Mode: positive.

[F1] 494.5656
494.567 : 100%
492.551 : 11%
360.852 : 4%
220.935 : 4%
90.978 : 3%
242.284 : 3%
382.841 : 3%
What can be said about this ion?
Tentative composition C34H72N+. RT 8.9 min.

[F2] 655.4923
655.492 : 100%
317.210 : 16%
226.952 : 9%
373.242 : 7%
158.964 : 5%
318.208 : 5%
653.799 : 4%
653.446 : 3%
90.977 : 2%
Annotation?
Tentative composition C39H68NaO6+. RT 10.4 min.

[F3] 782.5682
184.073 : 100%
146.982 : 94% "C2H5NaO4P+"
780.553 : 59%
782.566 : 44% "C42H82NNaO8P+ (precursor)"
597.485 : 42%
721.480 : 41%
723.493 : 24% "C39H73NaO8P+ (loss of C3H9N)"
599.500 : 23%
575.504 : 21% "C37H67O4+"
598.487 : 17%
722.481 : 17%
577.517 : 14% "C35H70NaO4+"
86.097 : 13% "C5H12N+"
724.497 : 10%
Best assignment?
Tentative composition C42H82NNaO8P+. Likely class: Glycerophospholipids. RT 9.6 min.

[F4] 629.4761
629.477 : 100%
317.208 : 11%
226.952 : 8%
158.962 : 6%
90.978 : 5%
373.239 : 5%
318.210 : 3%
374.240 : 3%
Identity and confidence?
The ion is C37H66NaO6+. RT 10.4 min.

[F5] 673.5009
673.503 : 100% "C39H70NaO7+ (precursor)"
671.488 : 10%
335.219 : 9% "C18H32NaO4+"
391.247 : 6% "C21H36NaO5+"
339.290 : 2% "C21H39O3+"
533.379 : 1%
336.224 : 1%
392.248 : 1%
333.203 : 1%
670.477 : 1%
559.399 : 1% "C32H56NaO6+"
573.414 : 1% "C33H58NaO6+"
226.951 : 1%
574.422 : 1%
Which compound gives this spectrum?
Tentative composition C39H70NaO7+. RT 9.9 min.

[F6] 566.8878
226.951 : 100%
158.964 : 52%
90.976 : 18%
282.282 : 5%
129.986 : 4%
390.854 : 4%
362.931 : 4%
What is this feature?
Reads as inorganic or metal-containing ion. RT 10.0 min.

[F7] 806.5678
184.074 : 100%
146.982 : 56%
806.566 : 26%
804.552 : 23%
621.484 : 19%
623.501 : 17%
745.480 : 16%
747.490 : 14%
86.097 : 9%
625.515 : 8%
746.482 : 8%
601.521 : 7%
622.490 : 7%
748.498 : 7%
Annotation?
Ion C46H81NO8P+, likely [M+H]+ of C46H80NO8P; structure open. RT 9.6 min.

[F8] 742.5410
184.073 : 100% "C5H15NO4P+"
601.521 : 99% "C39H69O4+"
602.523 : 49%
703.469 : 23%
603.532 : 15%
599.503 : 14% "C39H67O4+"
704.470 : 11%
164.009 : 10%
265.251 : 9%
605.487 : 9%
339.291 : 9%
381.296 : 9%
463.225 : 8%
120.966 : 7%
Which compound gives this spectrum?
Tentative composition C41H77NO8P+. Likely class: Glycerophospholipids. A better scan would help confirm this. RT 8.6 min.

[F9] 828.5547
184.073 : 100%
828.552 : 33% "C46H80NNaO8P+ (precursor)"
146.982 : 30% "C2H5NaO4P+"
645.484 : 27% "C34H71NaO7P+"
769.481 : 21% "C43H71NaO8P+ (loss of C3H9N)"
770.479 : 13%
646.492 : 12%
649.519 : 12%
773.510 : 11% "C43H75NaO8P+ (loss of C3H5N)"
623.505 : 9% "C41H67O4+"
185.074 : 6%
86.098 : 6%
771.481 : 5%
647.503 : 5%
Annotation?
Tentative composition C46H80NNaO8P+. Likely class: Glycerophospholipids. RT 8.8 min.

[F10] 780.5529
146.982 : 100% "C2H5NaO4P+"
780.553 : 78% "C42H80NNaO8P+ (precursor)"
184.074 : 60%
721.480 : 47% "C39H71NaO8P+ (loss of C3H9N)"
597.486 : 46%
723.494 : 23% "C39H73NaO8P+ (loss of C3H7N)"
599.500 : 23% "C37H68NaO4+"
575.503 : 22%
722.482 : 21%
598.488 : 20%
577.517 : 11% "C35H70NaO4+"
576.507 : 9%
86.098 : 9%
724.498 : 8%
What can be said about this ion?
Tentatively the lipid PC 34:2 (C42H80NO8P, [M+Na]+). RT 9.8 min.

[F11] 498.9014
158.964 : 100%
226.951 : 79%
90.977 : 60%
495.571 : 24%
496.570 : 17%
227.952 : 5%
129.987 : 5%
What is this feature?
Reads as salt cluster ion (C7H3O10F6Na6+). RT 10.8 min.

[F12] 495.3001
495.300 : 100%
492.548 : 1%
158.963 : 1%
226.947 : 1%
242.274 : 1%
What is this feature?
The ion is C29H45NaO3P+. This ion alone may not settle the call. RT 9.2 min.

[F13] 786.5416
184.073 : 100% "C5H15NO4P+"
146.982 : 22%
786.542 : 19% "C46H77NO7P+ (precursor)"
783.571 : 19%
784.580 : 10%
724.500 : 10%
185.076 : 8%
600.503 : 8%
782.564 : 7%
578.520 : 6%
723.495 : 6%
599.503 : 5%
577.518 : 4%
725.503 : 3%
Which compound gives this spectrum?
Tentative composition C46H77NO7P+. RT 9.6 min.

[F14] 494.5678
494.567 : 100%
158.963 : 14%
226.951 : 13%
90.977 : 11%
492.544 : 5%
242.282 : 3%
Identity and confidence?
Reads as inorganic or metal-containing ion. RT 10.4 min.

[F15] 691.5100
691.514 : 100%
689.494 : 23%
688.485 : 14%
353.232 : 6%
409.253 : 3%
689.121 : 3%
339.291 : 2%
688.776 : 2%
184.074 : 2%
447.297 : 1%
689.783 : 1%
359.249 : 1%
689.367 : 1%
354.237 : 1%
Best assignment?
Tentative composition C39H72NaO8+. A better scan would help confirm this. RT 8.9 min.

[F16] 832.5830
184.073 : 100% "C5H15NO4P+"
832.584 : 18% "C48H83NO8P+ (precursor)"
146.982 : 14%
649.516 : 11%
829.554 : 8%
773.507 : 8%
646.493 : 7%
777.471 : 7%
653.475 : 6%
770.483 : 5%
830.563 : 5%
645.488 : 5% "C36H70O7P+"
185.076 : 5%
651.532 : 5% "C36H76O7P+"
What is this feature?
Ion C48H83NO8P+, likely [M+H]+ of C48H82NO8P; structure open. Likely class: Glycerophospholipids. A better scan would help confirm this. RT 8.8 min.

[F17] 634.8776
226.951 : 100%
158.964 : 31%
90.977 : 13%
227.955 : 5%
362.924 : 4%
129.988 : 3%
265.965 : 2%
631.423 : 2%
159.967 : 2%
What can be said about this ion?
Reads as inorganic or metal-containing ion. RT 10.7 min.

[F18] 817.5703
184.073 : 100% "C5H15NO4P+"
146.982 : 15%
761.473 : 12%
815.546 : 12%
637.483 : 10%
816.047 : 9%
804.554 : 8%
817.579 : 8% "C43H82N2O10P+ (precursor)"
86.097 : 7% "C5H12N+"
621.485 : 7% "C36H65N2O6+"
745.488 : 6%
762.477 : 5%
185.077 : 5%
805.554 : 5%
Annotation?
Tentative composition C43H82N2O10P+. This ion alone may not settle the call. RT 9.4 min.

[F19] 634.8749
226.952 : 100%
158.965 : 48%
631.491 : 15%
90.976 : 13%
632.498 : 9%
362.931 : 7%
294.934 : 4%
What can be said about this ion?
Reads as inorganic or metal-containing ion. RT 10.2 min.

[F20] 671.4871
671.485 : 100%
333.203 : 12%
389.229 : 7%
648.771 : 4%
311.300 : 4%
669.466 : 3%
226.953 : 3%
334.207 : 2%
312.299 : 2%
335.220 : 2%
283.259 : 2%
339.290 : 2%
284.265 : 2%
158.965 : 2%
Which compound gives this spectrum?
Tentative composition C39H68NaO7+. A better scan would help confirm this. RT 10.0 min.

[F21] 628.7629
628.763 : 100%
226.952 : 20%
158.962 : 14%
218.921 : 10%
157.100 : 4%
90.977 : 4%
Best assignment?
Reads as inorganic or metal-containing ion. RT 10.7 min.

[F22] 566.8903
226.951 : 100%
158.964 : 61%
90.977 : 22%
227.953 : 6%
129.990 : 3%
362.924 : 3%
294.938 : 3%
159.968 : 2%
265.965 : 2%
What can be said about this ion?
Reads as inorganic or metal-containing ion. RT 10.6 min.

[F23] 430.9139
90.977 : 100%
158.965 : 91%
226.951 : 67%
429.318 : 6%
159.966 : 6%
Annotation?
Reads as salt cluster ion (C6H6O12Na7+). RT 10.7 min.

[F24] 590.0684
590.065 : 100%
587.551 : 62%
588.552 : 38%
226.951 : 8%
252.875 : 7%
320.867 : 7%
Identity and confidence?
Reads as inorganic or metal-containing ion. A better scan would help confirm this. RT 10.3 min.

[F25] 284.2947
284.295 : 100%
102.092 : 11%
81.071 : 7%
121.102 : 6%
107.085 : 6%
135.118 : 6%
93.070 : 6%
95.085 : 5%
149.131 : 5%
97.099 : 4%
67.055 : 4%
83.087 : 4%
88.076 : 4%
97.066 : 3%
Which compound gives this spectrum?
Ion C18H38NO+, likely [M+H]+ of C18H37NO; structure open. RT 8.4 min.

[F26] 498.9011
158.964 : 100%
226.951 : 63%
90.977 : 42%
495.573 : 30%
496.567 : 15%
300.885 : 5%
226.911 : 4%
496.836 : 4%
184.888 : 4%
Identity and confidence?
Reads as salt cluster ion (C7H3O10F6Na6+). RT 10.3 min.

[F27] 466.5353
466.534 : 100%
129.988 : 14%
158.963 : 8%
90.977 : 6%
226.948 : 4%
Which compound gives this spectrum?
Reads as inorganic or metal-containing ion. RT 10.4 min.

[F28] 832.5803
832.586 : 100% "C46H84NNaO8P+ (precursor)"
830.569 : 84%
146.981 : 74% "C2H5NaO4P+"
184.073 : 67%
647.503 : 64%
773.509 : 60% "C43H75NaO8P+ (loss of C3H9N)"
649.516 : 59%
771.494 : 56%
648.504 : 31%
774.514 : 29%
650.521 : 28%
772.497 : 24%
627.532 : 15% "C39H72NaO4+"
86.097 : 13% "C5H12N+"
Identity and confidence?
Tentative composition C46H84NNaO8P+. Likely class: Glycerophospholipids. This ion alone may not settle the call. RT 9.2 min.

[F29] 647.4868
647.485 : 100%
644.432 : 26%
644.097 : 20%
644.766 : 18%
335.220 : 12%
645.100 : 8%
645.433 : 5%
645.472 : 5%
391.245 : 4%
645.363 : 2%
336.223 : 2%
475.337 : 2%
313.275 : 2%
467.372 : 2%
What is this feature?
Tentative composition C37H68NaO7+. A better scan would help confirm this. RT 9.7 min.

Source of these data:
Sample origin: Mus musculus
Acquired on: impact
Preparation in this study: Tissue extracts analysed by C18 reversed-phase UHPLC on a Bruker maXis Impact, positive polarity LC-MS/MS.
This injection: method: C18 RP-UHPLC positive maXis Impact; material: cervix; treatment: GBS colonization
